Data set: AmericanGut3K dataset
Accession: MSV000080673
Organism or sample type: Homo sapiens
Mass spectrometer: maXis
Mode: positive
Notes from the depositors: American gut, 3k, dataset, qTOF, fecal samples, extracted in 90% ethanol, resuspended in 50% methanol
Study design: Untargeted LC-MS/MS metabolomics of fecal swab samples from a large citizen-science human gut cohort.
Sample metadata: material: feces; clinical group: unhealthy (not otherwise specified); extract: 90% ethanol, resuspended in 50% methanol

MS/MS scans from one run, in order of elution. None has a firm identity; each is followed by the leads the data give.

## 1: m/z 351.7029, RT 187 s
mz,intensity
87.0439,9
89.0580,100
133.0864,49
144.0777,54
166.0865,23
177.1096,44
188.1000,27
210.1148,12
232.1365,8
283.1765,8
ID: By mass alone: 133.0864 C6H13O3+, 87.0439 C4H7O2+. Possible markers: 133.0864 (polyethylene glycol unit). No confident formula. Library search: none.

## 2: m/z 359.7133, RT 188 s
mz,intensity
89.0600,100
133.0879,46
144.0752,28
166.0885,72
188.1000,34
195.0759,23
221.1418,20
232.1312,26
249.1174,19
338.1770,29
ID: By mass alone: 89.0600 C4H9O2+. Possible markers: 89.0600 (polyethylene glycol unit). No confident formula. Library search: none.

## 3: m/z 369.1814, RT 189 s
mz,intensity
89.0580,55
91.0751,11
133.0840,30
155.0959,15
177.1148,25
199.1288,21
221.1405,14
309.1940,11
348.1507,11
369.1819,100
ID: Ion formula C21H25N2O4+; adduct and structure open. A better scan would help confirm this.

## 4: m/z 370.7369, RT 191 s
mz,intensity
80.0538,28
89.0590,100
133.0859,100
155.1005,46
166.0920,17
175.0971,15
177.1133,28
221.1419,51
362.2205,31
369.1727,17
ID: By mass alone: 133.0859 C6H13O3+, 89.0590 C4H9O2+. Possible markers: 133.0859 (polyethylene glycol unit), 89.0590 (polyethylene glycol unit). No confident formula. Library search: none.

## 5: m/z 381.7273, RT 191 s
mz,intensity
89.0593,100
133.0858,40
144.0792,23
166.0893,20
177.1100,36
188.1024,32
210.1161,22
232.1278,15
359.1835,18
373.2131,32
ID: By mass alone: 89.0593 C4H9O2+. Possible markers: 89.0593 (polyethylene glycol unit). No confident formula. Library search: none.

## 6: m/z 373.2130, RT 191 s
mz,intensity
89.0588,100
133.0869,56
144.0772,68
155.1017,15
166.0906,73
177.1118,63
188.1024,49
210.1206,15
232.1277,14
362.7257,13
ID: Likely magnesium adduct ion: MgC11H33N4O8+.

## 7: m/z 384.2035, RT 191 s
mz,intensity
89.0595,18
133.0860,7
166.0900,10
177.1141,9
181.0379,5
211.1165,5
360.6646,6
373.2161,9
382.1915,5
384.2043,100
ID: By mass alone: 133.0860 C6H13O3+, 89.0595 C4H9O2+. Possible markers: 133.0860 (polyethylene glycol unit), 89.0595 (polyethylene glycol unit). No confident formula. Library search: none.

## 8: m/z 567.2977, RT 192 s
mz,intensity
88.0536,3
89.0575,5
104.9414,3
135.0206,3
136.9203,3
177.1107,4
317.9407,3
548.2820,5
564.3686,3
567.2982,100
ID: Tentative composition C24H48NaO13+. Another ion of the same compound would help confirm this.

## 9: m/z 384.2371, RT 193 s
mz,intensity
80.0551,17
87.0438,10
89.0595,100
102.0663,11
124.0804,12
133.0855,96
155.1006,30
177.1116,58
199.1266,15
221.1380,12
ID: Tentative composition C20H34NO6+. A better scan would help confirm this.
Fragment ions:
  m/z 221.1380 C10H21O5+
  m/z 177.1116 C8H17O4+
  m/z 133.0855 C6H13O3+
  m/z 89.0595 C4H9O2+
  m/z 87.0438 C4H7O2+

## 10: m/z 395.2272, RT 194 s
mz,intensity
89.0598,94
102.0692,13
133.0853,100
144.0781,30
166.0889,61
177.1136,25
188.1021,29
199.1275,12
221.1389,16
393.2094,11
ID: By mass alone: 89.0598 C4H9O2+. Possible markers: 89.0598 (polyethylene glycol unit). No confident formula. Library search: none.

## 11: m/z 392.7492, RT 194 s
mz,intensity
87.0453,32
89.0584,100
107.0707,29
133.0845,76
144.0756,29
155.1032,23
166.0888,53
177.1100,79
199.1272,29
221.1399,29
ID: By mass alone: 144.0756 C5H10N3O2+, 107.0707 C4H11O3+. No confident formula. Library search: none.

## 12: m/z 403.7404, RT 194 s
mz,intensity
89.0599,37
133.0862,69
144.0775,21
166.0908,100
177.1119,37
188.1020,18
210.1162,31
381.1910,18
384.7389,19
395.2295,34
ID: By mass alone: 133.0862 C6H13O3+, 89.0599 C4H9O2+. Possible markers: 133.0862 (polyethylene glycol unit), 89.0599 (polyethylene glycol unit). No confident formula. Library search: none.

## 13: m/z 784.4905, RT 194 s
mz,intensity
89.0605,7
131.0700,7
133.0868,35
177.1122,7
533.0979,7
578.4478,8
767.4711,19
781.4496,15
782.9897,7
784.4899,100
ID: Tentative composition C34H74NO18+. A better scan would help confirm this.

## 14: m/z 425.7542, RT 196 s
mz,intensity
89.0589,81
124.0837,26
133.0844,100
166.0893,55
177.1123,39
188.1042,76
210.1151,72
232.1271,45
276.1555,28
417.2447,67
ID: By mass alone: 89.0589 C4H9O2+. Possible markers: 89.0589 (polyethylene glycol unit). No confident formula. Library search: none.

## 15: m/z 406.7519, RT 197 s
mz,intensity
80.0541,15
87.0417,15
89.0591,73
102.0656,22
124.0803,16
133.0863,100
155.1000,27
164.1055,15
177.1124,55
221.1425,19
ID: By mass alone: 133.0863 C6H13O3+, 102.0656 C3H8N3O+, 89.0591 C4H9O2+. Possible markers: 133.0863 (polyethylene glycol unit), 89.0591 (polyethylene glycol unit). No confident formula. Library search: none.

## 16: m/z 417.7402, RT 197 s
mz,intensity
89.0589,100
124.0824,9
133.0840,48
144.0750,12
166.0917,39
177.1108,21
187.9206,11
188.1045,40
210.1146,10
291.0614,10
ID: By mass alone: 89.0589 C4H9O2+. Possible markers: 89.0589 (polyethylene glycol unit). No confident formula. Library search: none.

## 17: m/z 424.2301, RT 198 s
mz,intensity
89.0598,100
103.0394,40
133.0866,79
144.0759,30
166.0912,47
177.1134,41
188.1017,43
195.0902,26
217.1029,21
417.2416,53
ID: Likely magnesium adduct ion: MgC16H37N4O5Cl+.

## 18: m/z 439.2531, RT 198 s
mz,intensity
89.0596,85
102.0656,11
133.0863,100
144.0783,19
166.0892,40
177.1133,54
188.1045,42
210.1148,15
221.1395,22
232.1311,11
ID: By mass alone: 133.0863 C6H13O3+, 102.0656 C3H8N3O+, 89.0596 C4H9O2+. Possible markers: 133.0863 (polyethylene glycol unit), 89.0596 (polyethylene glycol unit). No confident formula. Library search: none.

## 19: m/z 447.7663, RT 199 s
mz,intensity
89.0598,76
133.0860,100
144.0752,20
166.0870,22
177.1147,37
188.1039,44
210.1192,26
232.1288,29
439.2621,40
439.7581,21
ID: By mass alone: 166.0870 C9H12NO2+, 133.0860 C6H13O3+, 89.0598 C4H9O2+. Possible markers: 133.0860 (polyethylene glycol unit), 89.0598 (polyethylene glycol unit). No confident formula. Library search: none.

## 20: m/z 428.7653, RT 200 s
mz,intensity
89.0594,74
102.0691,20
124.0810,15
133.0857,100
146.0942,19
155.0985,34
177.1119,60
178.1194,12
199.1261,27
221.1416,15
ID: By mass alone: 89.0594 C4H9O2+. Possible markers: 89.0594 (polyethylene glycol unit). No confident formula. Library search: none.

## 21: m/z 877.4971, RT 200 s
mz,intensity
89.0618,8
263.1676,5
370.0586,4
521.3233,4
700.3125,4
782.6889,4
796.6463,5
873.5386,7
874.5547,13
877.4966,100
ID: Tentative composition C38H78NaO20+. Another ion of the same compound would help confirm this.

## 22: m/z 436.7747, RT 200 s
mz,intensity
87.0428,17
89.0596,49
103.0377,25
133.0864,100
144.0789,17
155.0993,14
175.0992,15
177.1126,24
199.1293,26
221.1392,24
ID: By mass alone: 133.0864 C6H13O3+, 103.0377 C4H7O3+, 89.0596 C4H9O2+. Possible markers: 133.0864 (polyethylene glycol unit), 89.0596 (polyethylene glycol unit). No confident formula. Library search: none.

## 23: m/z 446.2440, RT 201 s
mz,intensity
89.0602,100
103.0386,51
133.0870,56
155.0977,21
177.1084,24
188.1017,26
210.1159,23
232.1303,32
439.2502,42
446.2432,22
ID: By mass alone: 103.0386 C4H7O3+, 89.0602 C4H9O2+. Possible markers: 89.0602 (polyethylene glycol unit). No confident formula. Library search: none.

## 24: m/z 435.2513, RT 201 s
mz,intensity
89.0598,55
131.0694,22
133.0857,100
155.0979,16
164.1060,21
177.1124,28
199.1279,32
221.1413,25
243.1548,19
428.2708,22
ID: By mass alone: 89.0598 C4H9O2+. Possible markers: 89.0598 (polyethylene glycol unit). No confident formula. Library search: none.

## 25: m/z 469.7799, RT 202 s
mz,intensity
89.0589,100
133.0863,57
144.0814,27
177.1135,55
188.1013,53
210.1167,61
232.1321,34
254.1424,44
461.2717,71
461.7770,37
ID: By mass alone: 144.0814 C10H10N+, 133.0863 C6H13O3+, 89.0589 C4H9O2+. Possible markers: 133.0863 (polyethylene glycol unit), 89.0589 (polyethylene glycol unit). No confident formula. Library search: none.

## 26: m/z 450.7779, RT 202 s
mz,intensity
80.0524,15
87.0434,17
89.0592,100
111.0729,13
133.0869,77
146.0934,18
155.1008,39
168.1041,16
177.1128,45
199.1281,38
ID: By mass alone: 89.0592 C4H9O2+, 87.0434 C4H7O2+. Possible markers: 89.0592 (polyethylene glycol unit). No confident formula. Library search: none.

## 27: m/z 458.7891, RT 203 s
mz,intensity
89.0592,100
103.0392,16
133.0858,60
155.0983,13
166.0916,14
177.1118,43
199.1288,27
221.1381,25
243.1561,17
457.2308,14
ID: By mass alone: 103.0392 C4H7O3+, 89.0592 C4H9O2+. Possible markers: 89.0592 (polyethylene glycol unit). No confident formula. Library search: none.

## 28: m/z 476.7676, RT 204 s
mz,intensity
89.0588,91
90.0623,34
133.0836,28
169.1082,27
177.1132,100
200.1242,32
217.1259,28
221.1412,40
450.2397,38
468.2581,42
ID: By mass alone: 89.0588 C4H9O2+. Possible markers: 89.0588 (polyethylene glycol unit). No confident formula. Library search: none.

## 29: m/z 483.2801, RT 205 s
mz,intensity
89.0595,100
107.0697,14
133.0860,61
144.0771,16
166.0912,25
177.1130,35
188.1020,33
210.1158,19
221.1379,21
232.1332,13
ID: By mass alone: 133.0860 C6H13O3+, 107.0697 C4H11O3+, 89.0595 C4H9O2+. Possible markers: 133.0860 (polyethylene glycol unit), 89.0595 (polyethylene glycol unit). No confident formula. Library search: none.

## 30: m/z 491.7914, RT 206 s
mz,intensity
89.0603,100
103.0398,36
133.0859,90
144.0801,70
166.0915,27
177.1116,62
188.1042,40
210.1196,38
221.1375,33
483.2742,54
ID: By mass alone: 144.0801 C10H10N+, 133.0859 C6H13O3+, 89.0603 C4H9O2+. Possible markers: 133.0859 (polyethylene glycol unit), 89.0603 (polyethylene glycol unit). No confident formula. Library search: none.
